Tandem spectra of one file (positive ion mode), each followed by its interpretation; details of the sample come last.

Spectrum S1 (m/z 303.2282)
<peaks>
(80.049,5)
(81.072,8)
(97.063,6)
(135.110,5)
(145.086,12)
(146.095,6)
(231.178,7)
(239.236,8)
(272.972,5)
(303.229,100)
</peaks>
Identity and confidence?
Best ion formula, uncertain: C18H32NaO2+. A better scan would help confirm this. Retention 7.2 min.

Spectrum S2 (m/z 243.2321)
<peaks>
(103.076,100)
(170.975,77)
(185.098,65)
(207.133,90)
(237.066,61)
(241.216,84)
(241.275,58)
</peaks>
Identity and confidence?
Ion C15H31O2+, likely [M+H]+ of C15H30O2; structure open. Retention 7.1 min.

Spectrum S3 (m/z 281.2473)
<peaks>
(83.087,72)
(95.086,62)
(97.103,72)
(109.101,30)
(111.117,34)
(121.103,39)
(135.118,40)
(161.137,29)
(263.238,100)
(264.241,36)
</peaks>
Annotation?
Composition C18H33O2+; not identified further. A better scan would help confirm this. Retention 7.2 min.

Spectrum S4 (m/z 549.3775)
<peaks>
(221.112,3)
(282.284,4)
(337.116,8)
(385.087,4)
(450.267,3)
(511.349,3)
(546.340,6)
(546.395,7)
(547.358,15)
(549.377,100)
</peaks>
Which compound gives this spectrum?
Best ion formula, uncertain: C32H53O7+. A better scan would help confirm this. Retention 7.1 min.

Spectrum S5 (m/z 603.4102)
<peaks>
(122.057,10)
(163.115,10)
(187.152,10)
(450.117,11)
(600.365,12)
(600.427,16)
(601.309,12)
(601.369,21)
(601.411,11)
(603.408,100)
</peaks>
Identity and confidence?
Unassigned. Retention 7.1 min.

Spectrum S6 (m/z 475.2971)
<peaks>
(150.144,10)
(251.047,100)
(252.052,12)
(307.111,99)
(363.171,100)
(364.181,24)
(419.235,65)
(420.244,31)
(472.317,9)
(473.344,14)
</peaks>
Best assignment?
Ion C28H44O4P+, likely [M+H]+ of C28H43O4P; structure open. Class: Organic phosphoric acids and derivatives. Estimated probability 0.86. Retention 7.1 min.
Ranked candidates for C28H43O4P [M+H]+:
- bis(2,4-ditert-butylphenyl) hydrogen phosphate, CC(C)(C)c1ccc(OP(=O)(O)Oc2ccc(C(C)(C)C)cc2C(C)(C)C)c(C(C)(C)C)c1 0.30
- bis(2,6-ditert-butylphenyl) hydrogen phosphate, CC(C)(C)c1cccc(C(C)(C)C)c1OP(=O)(O)Oc1c(C(C)(C)C)cccc1C(C)(C)C 0.07
- CC(C)(C)CC(C)(C)c1ccc(OP(=O)(O)Oc2ccc(C(C)(C)CC(C)(C)C)cc2)cc1 0.04
- bis(3,5-ditert-butylphenyl) hydrogen phosphate, CC(C)(C)c1cc(OP(=O)(O)Oc2cc(C(C)(C)C)cc(C(C)(C)C)c2)cc(C(C)(C)C)c1 0.03
- not listed 0.56
Peak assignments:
- 419.235 = C24H36O4P+ loss of C4H8
- 364.181 = C20H29O4P+•
- 363.171 = C20H28O4P+ loss of C8H16
- 307.111 = C16H20O4P+ loss of C12H24
- 251.047 = C12H12O4P+

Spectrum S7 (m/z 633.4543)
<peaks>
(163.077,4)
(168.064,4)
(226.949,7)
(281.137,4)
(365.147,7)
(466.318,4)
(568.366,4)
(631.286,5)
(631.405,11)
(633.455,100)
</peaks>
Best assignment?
Best ion formula, uncertain: C32H66NaO10+. This ion alone may not settle the call. Retention 7.2 min.

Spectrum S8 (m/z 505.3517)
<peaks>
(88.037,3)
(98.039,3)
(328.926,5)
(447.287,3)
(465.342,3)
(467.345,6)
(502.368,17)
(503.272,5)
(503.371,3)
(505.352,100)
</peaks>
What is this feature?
Best ion formula, uncertain: C30H49O6+. A better scan would help confirm this. Retention 7.1 min.

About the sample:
Species: Homo sapiens
MS platform: maXis
Material: feces
Title: Danone fermentation study
